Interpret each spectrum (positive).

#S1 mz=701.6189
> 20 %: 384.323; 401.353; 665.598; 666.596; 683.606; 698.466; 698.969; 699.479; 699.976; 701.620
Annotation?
Neutral losses: H2O to 683.606. Eluted at 8.2 min.

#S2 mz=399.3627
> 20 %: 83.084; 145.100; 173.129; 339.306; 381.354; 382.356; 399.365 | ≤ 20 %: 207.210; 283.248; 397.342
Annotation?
Fragments with one fitting formula: 145.100 C11H13+, 83.084 C6H11+. Eluted at 8.1 min.

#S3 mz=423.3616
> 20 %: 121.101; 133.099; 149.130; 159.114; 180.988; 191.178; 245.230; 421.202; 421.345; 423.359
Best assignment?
Best ion formula, uncertain: C30H47O+. Some main peaks are unassigned, so the spectrum may be mixed. Eluted at 8.3 min.

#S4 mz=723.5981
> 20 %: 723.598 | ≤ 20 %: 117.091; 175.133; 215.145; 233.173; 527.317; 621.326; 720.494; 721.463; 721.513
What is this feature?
Best ion formula, uncertain: C44H80N2NaO4+. Another ion of the same compound would help confirm this. Eluted at 8.2 min.

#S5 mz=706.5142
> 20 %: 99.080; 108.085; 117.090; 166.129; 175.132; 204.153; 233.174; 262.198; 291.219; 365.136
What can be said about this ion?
Fragments with one fitting formula: 99.080 C6H11O+. Eluted at 8.2 min.

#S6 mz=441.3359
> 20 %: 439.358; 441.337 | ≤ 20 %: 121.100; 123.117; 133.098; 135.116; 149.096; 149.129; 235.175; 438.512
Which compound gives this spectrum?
Best ion formula, uncertain: C29H45O3+. A better scan would help confirm this. Some main peaks are unassigned, so the spectrum may be mixed. Eluted at 8.2 min.

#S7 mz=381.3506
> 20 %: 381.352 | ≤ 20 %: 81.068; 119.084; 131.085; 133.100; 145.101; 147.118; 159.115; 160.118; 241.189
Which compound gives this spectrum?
Best ion formula, uncertain: C28H45+. A better scan would help confirm this. Eluted at 8.1 min.

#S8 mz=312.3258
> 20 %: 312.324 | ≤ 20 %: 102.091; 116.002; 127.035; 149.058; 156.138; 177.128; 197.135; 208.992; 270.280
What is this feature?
Best ion formula, uncertain: C20H42NO+. A better scan would help confirm this. Eluted at 8.3 min.

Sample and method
Species: Homo sapiens
Acquired on: maXis
Study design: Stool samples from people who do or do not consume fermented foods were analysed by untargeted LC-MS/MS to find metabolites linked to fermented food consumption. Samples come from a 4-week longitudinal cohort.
Material: feces
Dataset: Danone fermentation study
Repository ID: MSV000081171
